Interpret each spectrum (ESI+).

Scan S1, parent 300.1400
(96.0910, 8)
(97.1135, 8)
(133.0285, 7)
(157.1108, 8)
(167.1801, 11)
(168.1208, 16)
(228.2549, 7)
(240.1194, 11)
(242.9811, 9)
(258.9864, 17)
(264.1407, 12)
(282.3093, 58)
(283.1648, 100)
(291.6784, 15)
Ion formula probably C10H18N7O4+. A better scan would help confirm this. RT = 711 s

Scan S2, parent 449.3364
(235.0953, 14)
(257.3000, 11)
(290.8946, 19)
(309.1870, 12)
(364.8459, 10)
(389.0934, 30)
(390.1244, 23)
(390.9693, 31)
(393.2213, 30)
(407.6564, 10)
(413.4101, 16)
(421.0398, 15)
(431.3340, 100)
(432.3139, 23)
Ion formula probably C26H45N2O4+. Much of the strong signal is not assigned to this ion. RT = 714 s

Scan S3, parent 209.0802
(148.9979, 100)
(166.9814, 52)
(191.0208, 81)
Ion formula probably C11H13O4+. Much of the strong signal is not assigned to this ion. RT = 717 s

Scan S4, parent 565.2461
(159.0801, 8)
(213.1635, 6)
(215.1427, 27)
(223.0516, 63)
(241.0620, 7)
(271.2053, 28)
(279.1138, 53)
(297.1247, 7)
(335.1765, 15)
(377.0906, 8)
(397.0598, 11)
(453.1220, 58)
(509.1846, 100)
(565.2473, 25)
Ion formula probably C29H43O7P2+. RT = 720 s.
Peak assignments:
159.0801 = C11H11O+
213.1635 = C16H21+
215.1427 = C15H19O+
223.0516 = C11H12O3P+
241.0620 = C11H14O4P+
271.2053 = C19H27O+
279.1138 = C15H20O3P+
297.1247 = C15H22O4P+
335.1765 = C19H28O3P+
377.0906 = C15H23O7P2+
397.0598 = C17H19O7P2+
453.1220 = C21H27O7P2+
509.1846 = C25H35O7P2+ (loss of C4H8)
565.2473 = C29H43O7P2+ precursor

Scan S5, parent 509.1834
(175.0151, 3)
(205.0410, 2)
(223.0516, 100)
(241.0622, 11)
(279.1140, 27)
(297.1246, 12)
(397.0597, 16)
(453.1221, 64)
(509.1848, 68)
Likely metal adduct ion. RT = 721 s

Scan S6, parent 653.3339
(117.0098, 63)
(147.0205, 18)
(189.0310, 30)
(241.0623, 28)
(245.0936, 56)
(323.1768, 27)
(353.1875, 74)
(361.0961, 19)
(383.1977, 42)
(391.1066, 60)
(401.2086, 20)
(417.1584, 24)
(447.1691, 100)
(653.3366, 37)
Ion formula probably C34H55O8P2+. RT = 723 s.
Peak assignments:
147.0205 = C5H8O3P+
189.0310 = C7H10O4P+
241.0623 = C11H14O4P+
245.0936 = C11H18O4P+
323.1768 = C18H28O3P+
353.1875 = C19H30O4P+
361.0961 = C15H23O6P2+
383.1977 = C20H32O5P+
391.1066 = C16H25O7P2+
417.1584 = C19H31O6P2+
447.1691 = C20H33O7P2+
653.3366 = C34H55O8P2+ precursor

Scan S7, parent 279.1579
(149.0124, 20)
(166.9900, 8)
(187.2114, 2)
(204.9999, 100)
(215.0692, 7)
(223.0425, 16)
Ion formula C16H23O4+; adduct and structure open. A better scan would help confirm this. Much of the strong signal is not assigned to this ion. RT = 731 s

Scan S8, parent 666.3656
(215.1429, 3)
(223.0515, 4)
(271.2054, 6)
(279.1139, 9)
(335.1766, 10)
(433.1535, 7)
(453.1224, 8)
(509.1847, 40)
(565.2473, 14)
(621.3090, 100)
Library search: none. Tentative formulas, best first: C35H58NO7P2+, score 0.44. Precursor loses C2H7N to 621.3090. RT = 732 s

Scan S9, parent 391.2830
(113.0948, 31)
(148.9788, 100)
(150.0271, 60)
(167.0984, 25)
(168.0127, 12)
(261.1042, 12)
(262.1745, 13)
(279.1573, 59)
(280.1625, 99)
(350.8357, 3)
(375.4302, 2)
Likely formula C24H38O4 ([M+H]+, ion C24H39O4+). Much of the strong signal is not assigned to this ion. RT = 735 s

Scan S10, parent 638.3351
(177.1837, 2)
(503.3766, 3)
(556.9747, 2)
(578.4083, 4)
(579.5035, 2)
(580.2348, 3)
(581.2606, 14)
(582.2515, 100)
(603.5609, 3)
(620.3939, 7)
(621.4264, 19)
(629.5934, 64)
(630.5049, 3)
Ion formula C33H54NO7P2+; adduct and structure open. This ion alone may not settle the call. Much of the strong signal is not assigned to this ion. RT = 738 s

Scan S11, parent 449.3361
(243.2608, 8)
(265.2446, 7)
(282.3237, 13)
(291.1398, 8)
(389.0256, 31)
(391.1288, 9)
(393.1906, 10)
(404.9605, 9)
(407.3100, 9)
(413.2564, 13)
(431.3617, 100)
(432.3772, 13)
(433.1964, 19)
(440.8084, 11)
Ion formula C26H45N2O4+; adduct and structure open. A better scan would help confirm this. Much of the strong signal is not assigned to this ion. RT = 741 s

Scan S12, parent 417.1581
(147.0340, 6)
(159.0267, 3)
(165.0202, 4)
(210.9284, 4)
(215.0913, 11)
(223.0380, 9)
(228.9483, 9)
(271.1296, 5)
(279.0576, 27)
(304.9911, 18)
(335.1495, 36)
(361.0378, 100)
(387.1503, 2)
Ion formula probably C19H31O6P2+. A better scan would help confirm this. Much of the strong signal is not assigned to this ion. RT = 753 s

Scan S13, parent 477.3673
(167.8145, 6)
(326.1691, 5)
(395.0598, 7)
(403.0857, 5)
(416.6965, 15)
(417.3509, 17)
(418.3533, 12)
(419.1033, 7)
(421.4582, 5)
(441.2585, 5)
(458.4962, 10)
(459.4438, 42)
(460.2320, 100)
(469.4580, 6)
Ion formula probably C28H49N2O4+. A better scan would help confirm this. Much of the strong signal is not assigned to this ion. RT = 782 s

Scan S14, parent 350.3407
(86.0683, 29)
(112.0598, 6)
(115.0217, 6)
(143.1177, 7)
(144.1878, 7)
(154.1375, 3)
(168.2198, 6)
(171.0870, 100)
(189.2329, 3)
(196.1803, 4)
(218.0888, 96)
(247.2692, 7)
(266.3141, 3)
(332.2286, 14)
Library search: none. No confident formula. Low-mass fragments fit 143.1177 C7H15N2O+. RT = 790 s

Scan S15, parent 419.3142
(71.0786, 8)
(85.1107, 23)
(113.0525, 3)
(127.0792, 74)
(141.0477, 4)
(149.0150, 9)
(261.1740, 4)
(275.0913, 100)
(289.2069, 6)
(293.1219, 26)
Ion formula probably C26H43O4+. A better scan would help confirm this. Much of the strong signal is not assigned to this ion. RT = 804 s

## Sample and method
Mass spectrometer: LTQ Velos ETD
Run type: pooled QC
Method: LC-MS/MS lipidomics, positive mode
Title: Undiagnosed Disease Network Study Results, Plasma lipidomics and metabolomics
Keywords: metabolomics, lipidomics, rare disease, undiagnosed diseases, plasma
